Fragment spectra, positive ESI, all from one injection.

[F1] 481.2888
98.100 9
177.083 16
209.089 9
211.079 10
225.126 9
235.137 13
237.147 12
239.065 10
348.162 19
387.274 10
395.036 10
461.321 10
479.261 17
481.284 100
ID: The ion is C28H43NaO3P+. Another ion of the same compound would help confirm this. Retention 6.0 min.

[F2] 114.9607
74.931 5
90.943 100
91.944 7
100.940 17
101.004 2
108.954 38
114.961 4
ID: Reads as inorganic or metal-containing ion. Retention 4.5 min.

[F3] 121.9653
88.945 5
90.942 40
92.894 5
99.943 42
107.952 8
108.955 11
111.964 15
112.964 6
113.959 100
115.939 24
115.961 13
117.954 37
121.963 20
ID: Reads as inorganic or metal-containing ion. Retention 4.5 min.

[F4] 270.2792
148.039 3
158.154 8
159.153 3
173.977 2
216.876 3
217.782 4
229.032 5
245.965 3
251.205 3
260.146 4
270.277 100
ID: Best ion formula, uncertain: C17H36NO+. Retention 5.3 min.

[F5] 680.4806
383.122 6
383.143 6
439.202 9 C26H32O4P+
495.268 37 C30H40O4P+
496.270 7
551.327 43 C34H48O4P+
552.334 15
607.388 32 C38H56O4P+ (C4H11N lost)
608.396 27
609.388 6
663.455 100 C42H64O4P+ (NH3 lost)
664.457 44
665.463 10
665.489 9
ID: [M+NH4]+ of C42H63O4P, probably Tris(2,4-di-tert-butylphenyl)phosphate, CC(C)(C)c1ccc(OP(=O)(Oc2ccc(C(C)(C)C)cc2C(C)(C)C)Oc2ccc(C(C)(C)C)cc2C(C)(C)C)c(C(C)(C)C)c1. Likely class: Organic phosphoric acids and derivatives. Retention 7.2 min.
Ranked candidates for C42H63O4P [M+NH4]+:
  78% Tris(2,4-di-tert-butylphenyl)phosphate, CC(C)(C)c1ccc(OP(=O)(Oc2ccc(C(C)(C)C)cc2C(C)(C)C)Oc2ccc(C(C)(C)C)cc2C(C)(C)C)c(C(C)(C)C)c1
  22% not listed

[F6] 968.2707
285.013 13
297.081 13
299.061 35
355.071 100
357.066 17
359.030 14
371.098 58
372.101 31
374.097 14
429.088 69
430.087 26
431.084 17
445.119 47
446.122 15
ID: Reads as siloxane background ion. Retention 6.7 min.

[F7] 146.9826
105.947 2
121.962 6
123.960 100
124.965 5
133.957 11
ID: Reads as inorganic or metal-containing ion. Retention 6.1 min.

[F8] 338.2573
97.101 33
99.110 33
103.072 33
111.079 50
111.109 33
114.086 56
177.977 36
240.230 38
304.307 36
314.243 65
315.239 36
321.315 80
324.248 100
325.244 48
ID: No confident match or formula. Retention 6.8 min.

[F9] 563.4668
181.046 6
181.124 6
209.117 36 C12H17O3+
210.122 7
237.113 100 C13H17O4+
238.119 10
265.185 5
293.172 32 C17H25O4+
402.383 5
507.363 5
507.407 18 C31H55O5+ (C4H8 lost)
508.414 8
561.548 9
563.467 38 C35H63O5+ precursor
ID: Best ion formula, uncertain: C35H63O5+. Retention 6.7 min.

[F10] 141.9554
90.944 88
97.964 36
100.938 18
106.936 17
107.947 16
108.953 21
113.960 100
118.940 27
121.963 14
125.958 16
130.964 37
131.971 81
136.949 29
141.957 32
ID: Reads as inorganic or metal-containing ion. Retention 7.5 min.

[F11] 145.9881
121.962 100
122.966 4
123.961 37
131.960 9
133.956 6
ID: Reads as inorganic or metal-containing ion. Retention 6.4 min.

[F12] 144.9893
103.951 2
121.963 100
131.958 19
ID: Reads as inorganic or metal-containing ion. Retention 7.0 min.

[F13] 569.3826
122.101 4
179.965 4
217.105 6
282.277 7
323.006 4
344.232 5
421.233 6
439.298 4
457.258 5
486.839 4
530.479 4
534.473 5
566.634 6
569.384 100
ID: The ion is C33H54NaO6+. Another ion of the same compound would help confirm this. Retention 6.4 min.

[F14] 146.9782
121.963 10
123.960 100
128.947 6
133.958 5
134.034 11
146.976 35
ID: Reads as inorganic or metal-containing ion. Retention 3.8 min.

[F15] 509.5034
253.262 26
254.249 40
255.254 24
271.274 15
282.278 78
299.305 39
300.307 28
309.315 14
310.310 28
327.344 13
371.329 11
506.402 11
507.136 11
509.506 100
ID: Ranked ion formulas (unconfirmed): C32H65N2O2+ (score 0.71, explains 56%). Top candidate: [M+H]+ of C32H64N2O2. Under C32H65N2O2+: fragment formulas: 310.310 C20H40NO+, 309.315 C21H41O+, 299.305 C18H39N2O+, 282.278 C18H36NO+, 271.274 C16H35N2O+, 254.249 C16H32NO+, 253.262 C16H33N2+. Retention 5.8 min.

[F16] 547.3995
113.059 2
113.129 8
165.016 5 C8H5O4+
193.012 24 C9H5O5+
194.013 2
211.020 4
305.138 100 C17H21O5+
306.140 12
307.142 2
311.295 2
323.150 19 C17H23O6+
381.323 2
494.016 4
547.395 4 C33H55O6+ precursor
ID: Likely formula C33H54O6 ([M+H]+, ion C33H55O6+). Likely class: Benzene and substituted derivatives. Retention 6.3 min.
Ranked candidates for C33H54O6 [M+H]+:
  30% Tris(2-ethylhexyl)trimellitate, CCCCC(CC)COC(=O)c1ccc(C(=O)OCC(CC)CCCC)c(C(=O)OCC(CC)CCCC)c1
  14% trioctyl benzene-1,2,4-tricarboxylate, CCCCCCCCOC(=O)c1ccc(C(=O)OCCCCCCCC)c(C(=O)OCCCCCCCC)c1
  9% tris(6-methylheptyl) benzene-1,2,4-tricarboxylate, CC(C)CCCCCOC(=O)c1ccc(C(=O)OCCCCCC(C)C)c(C(=O)OCCCCCC(C)C)c1
  4% trioctan-2-yl benzene-1,2,4-tricarboxylate, CCCCCCC(C)OC(=O)c1ccc(C(=O)OC(C)CCCCCC)c(C(=O)OC(C)CCCCCC)c1
  43% not listed

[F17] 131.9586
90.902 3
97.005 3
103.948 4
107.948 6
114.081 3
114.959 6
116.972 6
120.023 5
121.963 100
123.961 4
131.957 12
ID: Reads as inorganic or metal-containing ion. This scan alone may not settle the call. Retention 7.4 min.

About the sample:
Sample origin: Homo sapiens
Mass spectrometer: maXis
Sample: run type: standard
Study: DrugMetabolism
